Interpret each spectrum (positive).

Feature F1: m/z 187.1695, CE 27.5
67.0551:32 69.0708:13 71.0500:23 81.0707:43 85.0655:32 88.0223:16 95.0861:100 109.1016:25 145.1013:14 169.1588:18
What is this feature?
Likely formula C11H22O2 ([M+H]+, ion C11H23O2+). Confidence 0.85.
Annotated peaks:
169.1588 C11H21O+ loss of H2O
109.1016 C8H13+ loss of C3H10O2
95.0861 C7H11+ loss of C4H12O2
85.0655 C5H9O+ loss of C6H14O
81.0707 C6H9+ loss of C5H14O2
71.0500 C4H7O+ loss of C7H16O
69.0708 C5H9+ loss of C6H14O2
67.0551 C5H7+ loss of C6H16O2

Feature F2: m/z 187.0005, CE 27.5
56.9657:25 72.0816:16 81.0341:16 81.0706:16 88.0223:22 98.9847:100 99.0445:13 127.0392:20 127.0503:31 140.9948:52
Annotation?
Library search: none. No confident formula. Losses from the precursor: CH2O2 to 140.9948.

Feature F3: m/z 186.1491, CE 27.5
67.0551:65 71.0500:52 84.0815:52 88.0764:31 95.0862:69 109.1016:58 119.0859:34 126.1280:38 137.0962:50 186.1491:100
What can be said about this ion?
Likely formula C10H19NO2 ([M+H]+, ion C10H20NO2+). Confidence 0.84.
Annotated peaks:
186.1491 C10H20NO2+ (precursor)
137.0962 C9H13O+ loss of CH7NO
126.1280 C8H16N+ loss of C2H4O2
119.0859 C9H11+ loss of CH9NO2
109.1016 C8H13+ loss of C2H7NO2
95.0862 C7H11+ loss of C3H9NO2
88.0764 C4H10NO+ loss of C6H10O
84.0815 C5H10N+ loss of C5H10O2
71.0500 C4H7O+ loss of C6H13NO
67.0551 C5H7+ loss of C5H13NO2

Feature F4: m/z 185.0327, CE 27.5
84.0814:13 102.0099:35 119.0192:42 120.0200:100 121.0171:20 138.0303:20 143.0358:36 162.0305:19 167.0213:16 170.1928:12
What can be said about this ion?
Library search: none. No confident formula. Losses from the precursor: CH2O2 + H2O to 121.0171. Low-mass fragments fit 138.0303 C5H4N3O2+.

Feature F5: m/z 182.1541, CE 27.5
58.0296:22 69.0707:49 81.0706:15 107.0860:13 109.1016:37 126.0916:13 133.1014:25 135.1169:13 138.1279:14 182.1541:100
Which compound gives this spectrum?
Likely formula C11H19NO ([M+H]+, ion C11H20NO+). Confidence 0.84.
Annotated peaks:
182.1541 C11H20NO+ (precursor)
138.1279 C9H16N+ loss of C2H4O
135.1169 C10H15+ loss of CH5NO
133.1014 C10H13+ loss of CH7NO
126.0916 C7H12NO+ loss of C4H8
109.1016 C8H13+ loss of C3H7NO
107.0860 C8H11+ loss of C3H9NO
81.0706 C6H9+ loss of C5H11NO
69.0707 C5H9+ loss of C6H11NO
58.0296 C2H4NO+ loss of C9H16

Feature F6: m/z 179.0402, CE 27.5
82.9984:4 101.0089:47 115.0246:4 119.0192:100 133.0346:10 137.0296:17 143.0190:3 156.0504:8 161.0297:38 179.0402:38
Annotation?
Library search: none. No confident formula. Losses from the precursor: H2O to 161.0297, C2H2O to 137.0296, C2H4O2 to 119.0192.

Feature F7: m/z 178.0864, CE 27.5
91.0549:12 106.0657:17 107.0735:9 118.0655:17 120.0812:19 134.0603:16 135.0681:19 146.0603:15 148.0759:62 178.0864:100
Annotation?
Best ion formula, uncertain: C10H12NO2+. The call may need more than this one scan. Confidence 0.82.
Annotated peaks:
178.0864 C10H12NO2+ (precursor)
148.0759 C9H10NO+ loss of CH2O
146.0603 C9H8NO+ loss of CH4O
135.0681 C8H9NO+•
134.0603 C8H8NO+ loss of C2H4O
120.0812 C8H10N+ loss of C2H2O2
118.0655 C8H8N+ loss of C2H4O2
107.0735 C7H9N+•
106.0657 C7H8N+ loss of C3H4O2
91.0549 C7H7+ loss of C3H5NO2

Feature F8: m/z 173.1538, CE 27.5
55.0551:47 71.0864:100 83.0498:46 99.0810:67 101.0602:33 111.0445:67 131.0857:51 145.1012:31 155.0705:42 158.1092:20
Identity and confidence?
Likely formula C10H20O2 ([M+H]+, ion C10H21O2+). Confidence 0.86.
Annotated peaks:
101.0602 C5H9O2+ loss of C5H12
99.0810 C6H11O+ loss of C4H10O
83.0498 C5H7O+ loss of C5H14O
71.0864 C5H11+ loss of C5H10O2
55.0551 C4H7+ loss of C6H14O2

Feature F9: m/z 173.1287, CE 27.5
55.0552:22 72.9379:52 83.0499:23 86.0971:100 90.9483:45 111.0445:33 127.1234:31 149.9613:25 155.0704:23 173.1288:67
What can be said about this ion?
Likely formula C8H16N2O2 ([M+H]+, ion C8H17N2O2+).

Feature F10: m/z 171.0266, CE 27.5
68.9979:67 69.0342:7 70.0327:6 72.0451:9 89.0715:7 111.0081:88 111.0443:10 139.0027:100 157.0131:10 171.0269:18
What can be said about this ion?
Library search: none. No confident formula. Low-mass fragments fit 69.0342 C4H5O+.

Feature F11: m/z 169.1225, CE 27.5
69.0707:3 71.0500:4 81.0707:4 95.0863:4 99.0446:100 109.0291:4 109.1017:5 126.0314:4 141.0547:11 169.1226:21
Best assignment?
Likely formula C10H16O2 ([M+H]+, ion C10H17O2+). Confidence 0.84.
Annotated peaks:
169.1226 C10H17O2+ (precursor)
109.1017 C8H13+ loss of C2H4O2
99.0446 C5H7O2+ loss of C5H10
81.0707 C6H9+ loss of C4H8O2
71.0500 C4H7O+ loss of C6H10O

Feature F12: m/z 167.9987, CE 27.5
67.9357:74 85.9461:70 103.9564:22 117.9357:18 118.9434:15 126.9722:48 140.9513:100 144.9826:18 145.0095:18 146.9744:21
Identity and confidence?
Likely inorganic or metal-containing ion. Confidence 0.80.

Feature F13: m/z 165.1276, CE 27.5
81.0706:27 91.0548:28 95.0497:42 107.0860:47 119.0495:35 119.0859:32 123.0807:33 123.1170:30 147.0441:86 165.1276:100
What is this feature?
Composition C11H17O+; not identified further. Confidence 1.00.
Annotated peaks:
165.1276 C11H17O+ (precursor)
123.1170 C9H15+ loss of C2H2O
123.0807 C8H11O+ loss of C3H6
119.0859 C9H11+ loss of C2H6O
107.0860 C8H11+ loss of C3H6O
95.0497 C6H7O+ loss of C5H10
91.0548 C7H7+ loss of C4H10O
81.0706 C6H9+ loss of C5H8O

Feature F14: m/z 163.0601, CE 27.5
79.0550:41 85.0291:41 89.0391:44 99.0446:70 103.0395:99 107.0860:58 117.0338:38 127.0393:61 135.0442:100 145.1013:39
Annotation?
Composition C6H11O5+; not identified further.

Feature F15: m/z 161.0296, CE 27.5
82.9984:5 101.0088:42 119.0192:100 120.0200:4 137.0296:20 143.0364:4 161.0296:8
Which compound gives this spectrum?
Likely magnesium adduct ion: MgC4H9O5+. Confidence 0.83.

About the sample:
Organism listed for the study: Begonia cucullata
Acquired on: Q Exactive
Project: Reference metabolome of Begonia cucullata, several tissues, redundant spectra removed
